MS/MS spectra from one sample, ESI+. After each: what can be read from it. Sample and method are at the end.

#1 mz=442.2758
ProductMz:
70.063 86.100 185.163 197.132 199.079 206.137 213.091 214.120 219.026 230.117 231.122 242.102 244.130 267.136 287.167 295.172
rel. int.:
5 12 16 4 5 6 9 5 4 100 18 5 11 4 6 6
Tentative composition C25H36N3O4+. This spectrum alone may not be enough to confirm it. (p = 0.66). RT = 1.5 min.
Fragment ions: m/z 197.132 C15H17+ | m/z 206.137 C9H20NO4+ | m/z 213.091 C14H13O2+ | m/z 230.117 C14H16NO2+ | m/z 244.130 C10H18N3O4+ (loss of C15H18) | m/z 287.167 C18H23O3+ (loss of C7H13N3O) | m/z 295.172 C20H23O2+ (loss of C5H13N3O2)

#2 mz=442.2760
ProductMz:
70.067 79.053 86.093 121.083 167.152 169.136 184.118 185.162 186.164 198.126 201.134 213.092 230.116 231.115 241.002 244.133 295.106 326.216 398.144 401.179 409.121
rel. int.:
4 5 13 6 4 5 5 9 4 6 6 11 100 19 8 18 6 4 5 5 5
Tentative composition C25H36N3O4+. This spectrum alone may not be enough to confirm it. (p = 0.69). RT = 1.6 min.
Fragment ions: m/z 79.053 C6H7+ | m/z 169.136 C9H17N2O+ | m/z 198.126 C14H16N+ | m/z 213.092 C14H13O2+ | m/z 244.133 C15H18NO2+ (loss of C10H18N2O2)

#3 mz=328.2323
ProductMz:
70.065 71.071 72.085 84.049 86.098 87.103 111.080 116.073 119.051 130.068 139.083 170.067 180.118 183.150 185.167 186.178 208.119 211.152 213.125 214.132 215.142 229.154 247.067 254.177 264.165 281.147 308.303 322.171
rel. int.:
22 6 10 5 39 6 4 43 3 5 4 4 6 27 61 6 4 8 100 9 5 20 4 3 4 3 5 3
Tentative composition C14H34NO7+. This spectrum alone may not be enough to confirm it. Much of the strong signal is not assigned to this ion. RT = 2.0 min

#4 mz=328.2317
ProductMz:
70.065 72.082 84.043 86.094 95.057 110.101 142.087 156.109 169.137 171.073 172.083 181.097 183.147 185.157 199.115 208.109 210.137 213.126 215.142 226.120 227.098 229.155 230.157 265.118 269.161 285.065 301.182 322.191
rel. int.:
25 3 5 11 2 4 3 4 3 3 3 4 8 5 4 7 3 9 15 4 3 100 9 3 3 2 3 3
Tentative composition C14H34NO7+. This spectrum alone may not be enough to confirm it. Much of the strong signal is not assigned to this ion. RT = 2.1 min

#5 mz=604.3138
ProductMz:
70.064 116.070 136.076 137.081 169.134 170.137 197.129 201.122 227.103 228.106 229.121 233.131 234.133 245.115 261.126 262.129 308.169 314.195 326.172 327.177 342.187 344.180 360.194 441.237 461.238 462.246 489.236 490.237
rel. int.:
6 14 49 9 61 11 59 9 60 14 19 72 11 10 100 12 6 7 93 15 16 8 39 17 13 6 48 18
Tentatively CC(C)C(N)C(=O)N1CCCC1C(=O)NC(Cc1ccc(O)cc1)C(=O)N1CCCC1C(=O)NC(CCC(N)=O)C(=O)O or a related isomer (C29H42N6O8, [M+H]+). Class: Polypeptides. What was isolated is the M+1 isotope of that ion. (p = 0.63). RT = 2.3 min

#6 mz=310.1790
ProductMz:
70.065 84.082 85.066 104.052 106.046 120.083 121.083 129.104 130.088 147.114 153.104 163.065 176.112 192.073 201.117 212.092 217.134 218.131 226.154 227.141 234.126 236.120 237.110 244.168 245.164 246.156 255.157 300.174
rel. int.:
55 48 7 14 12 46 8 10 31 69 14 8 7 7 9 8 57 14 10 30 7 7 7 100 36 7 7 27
Tentative composition C15H24N3O4+. This spectrum alone may not be enough to confirm it. (p = 0.74). RT = 2.4 min.
Fragment ions: m/z 70.065 C4H8N+ | m/z 84.082 C5H10N+ | m/z 85.066 C5H9O+ | m/z 129.104 C6H13N2O+ (loss of C9H11NO3) | m/z 147.114 C6H15N2O2+ (loss of C9H9NO2) | m/z 212.092 C10H14NO4+ (loss of C5H10N2) | m/z 217.134 C13H17N2O+ (loss of C2H7NO3) | m/z 226.154 C11H20N3O2+ (loss of C4H4O2) | m/z 227.141 C11H19N2O3+ (loss of C4H5NO) | m/z 234.126 C12H16N3O2+ (loss of C3H8O2) | m/z 237.110 C13H17O4+ (loss of C2H7N3) | m/z 244.168 C11H22N3O3+ (loss of C4H2O) | m/z 255.157 C14H23O4+ (loss of CHN3)
Candidates for C15H23N3O4 [M+H]+, with the chance of each: Pro-Pro-Pro, O=C(O)C1CCCN1C(=O)C1CCCN1C(=O)C1CCCN1 41% | something else 59%

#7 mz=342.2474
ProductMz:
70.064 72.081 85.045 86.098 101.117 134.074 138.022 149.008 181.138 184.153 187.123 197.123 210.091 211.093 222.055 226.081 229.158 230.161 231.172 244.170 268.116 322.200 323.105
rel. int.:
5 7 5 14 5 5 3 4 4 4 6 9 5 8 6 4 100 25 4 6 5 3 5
Tentative composition C22H32NO2+. This scan alone may not settle the call. (p = 0.64). RT = 2.4 min.
Fragment ions: m/z 70.064 C4H8N+ | m/z 72.081 C4H10N+ | m/z 86.098 C5H12N+ | m/z 229.158 C16H21O+ (loss of C6H11NO) | m/z 231.172 C16H23O+ (loss of C6H9NO) | m/z 244.170 C16H22NO+ (loss of C6H10O)

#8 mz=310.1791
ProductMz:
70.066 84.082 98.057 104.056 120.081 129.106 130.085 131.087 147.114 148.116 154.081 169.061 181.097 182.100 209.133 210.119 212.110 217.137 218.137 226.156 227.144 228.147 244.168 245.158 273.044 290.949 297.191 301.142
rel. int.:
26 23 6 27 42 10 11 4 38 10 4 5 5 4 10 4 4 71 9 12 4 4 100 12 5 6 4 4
Tentative composition C15H24N3O4+. This spectrum alone may not be enough to confirm it. (p = 0.78). RT = 2.4 min.
Fragment ions: m/z 70.066 C4H8N+ | m/z 84.082 C5H10N+ | m/z 120.081 C8H10N+ (loss of C7H14N2O4) | m/z 130.085 C6H12NO2+ (loss of C9H12N2O2) | m/z 147.114 C6H15N2O2+ (loss of C9H9NO2) | m/z 154.081 C3H12N3O4+ (loss of C12H12) | m/z 169.061 C7H9N2O3+ (loss of C8H15NO) | m/z 181.097 C9H13N2O2+ (loss of C6H11NO2) | m/z 218.137 C10H20NO4+ (loss of C5H4N2) | m/z 226.156 C11H20N3O2+ (loss of C4H4O2) | m/z 244.168 C11H22N3O3+ (loss of C4H2O)
Candidates for C15H23N3O4 [M+H]+, with the chance of each: Pro-Pro-Pro, O=C(O)C1CCCN1C(=O)C1CCCN1C(=O)C1CCCN1 47% | something else 53%

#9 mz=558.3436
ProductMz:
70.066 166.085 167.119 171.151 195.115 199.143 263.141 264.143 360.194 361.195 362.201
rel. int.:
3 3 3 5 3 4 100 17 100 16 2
Tentative composition C28H44N7O5+. This ion alone may not settle the call. (p = 0.81). RT = 2.7 min.
Fragment ions: m/z 171.151 C9H19N2O+ | m/z 360.194 C19H26N3O4+ (loss of C9H18N4O)

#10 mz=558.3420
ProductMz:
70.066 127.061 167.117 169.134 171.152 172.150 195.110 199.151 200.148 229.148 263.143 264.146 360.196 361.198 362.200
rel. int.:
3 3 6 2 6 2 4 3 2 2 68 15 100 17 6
Tentative composition C28H44N7O5+. This ion alone may not settle the call. (p = 0.73). RT = 2.8 min

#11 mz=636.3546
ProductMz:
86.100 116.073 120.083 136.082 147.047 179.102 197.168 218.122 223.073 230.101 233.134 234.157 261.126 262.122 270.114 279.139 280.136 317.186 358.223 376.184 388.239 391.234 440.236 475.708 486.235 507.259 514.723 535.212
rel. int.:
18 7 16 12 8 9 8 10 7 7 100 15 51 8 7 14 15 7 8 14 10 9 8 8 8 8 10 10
Tentative composition C32H48F2N5O6+. (p = 0.58). RT = 2.8 min.
Fragment ions: m/z 147.047 C4H5F2N4+ | m/z 179.102 C6H15N2O4+ | m/z 197.168 C13H22F+ | m/z 218.122 C8H14F2N5+ | m/z 234.157 C8H20N5O3+
Candidates for C32H47F2N5O6 [M+H]+, with the chance of each: CCCCC(NC(CC1CCCCC1)C(=O)C(F)(F)C(=O)NC)C(=O)NC(=O)C(Cc1ccccc1)NC(=O)N1CCOCC1 30% | CCCCC(NC(=O)C(Cc1ccccc1)NC(=O)N1CCOCC1)C(=O)NC(CC1CCCCC1)C(=O)C(F)(F)C(=O)NC 15% | something else 55%

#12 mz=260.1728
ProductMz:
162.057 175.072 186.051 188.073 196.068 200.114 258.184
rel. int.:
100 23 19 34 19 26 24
Reads as calcium adduct ion (CaC15H26N+). This scan alone may not settle the call. (p = 0.58). RT = 3.4 min

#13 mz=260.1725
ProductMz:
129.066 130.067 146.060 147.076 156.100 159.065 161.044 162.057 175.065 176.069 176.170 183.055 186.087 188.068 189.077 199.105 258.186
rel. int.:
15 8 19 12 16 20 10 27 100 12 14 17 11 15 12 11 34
Reads as calcium adduct ion (CaC15H26N+). This scan alone may not settle the call. (p = 0.57). RT = 3.5 min

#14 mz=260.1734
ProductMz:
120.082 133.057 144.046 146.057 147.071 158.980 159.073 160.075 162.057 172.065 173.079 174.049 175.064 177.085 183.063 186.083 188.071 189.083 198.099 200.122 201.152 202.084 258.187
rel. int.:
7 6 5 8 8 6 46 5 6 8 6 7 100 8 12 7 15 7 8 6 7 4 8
Reads as calcium adduct ion (CaC15H26N+). This scan alone may not settle the call. (p = 0.80). RT = 3.7 min

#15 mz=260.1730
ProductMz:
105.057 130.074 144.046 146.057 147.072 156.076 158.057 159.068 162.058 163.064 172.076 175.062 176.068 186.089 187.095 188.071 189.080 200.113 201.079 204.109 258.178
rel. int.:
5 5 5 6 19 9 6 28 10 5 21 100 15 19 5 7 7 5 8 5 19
Reads as calcium adduct ion (CaC15H26N+). (p = 0.82). RT = 3.7 min

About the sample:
Organism: Pseudomonas aeruginosa
MS platform: microTOF LC
Extract: ethyl acetate/methanol
Strain: PA14
Genotype: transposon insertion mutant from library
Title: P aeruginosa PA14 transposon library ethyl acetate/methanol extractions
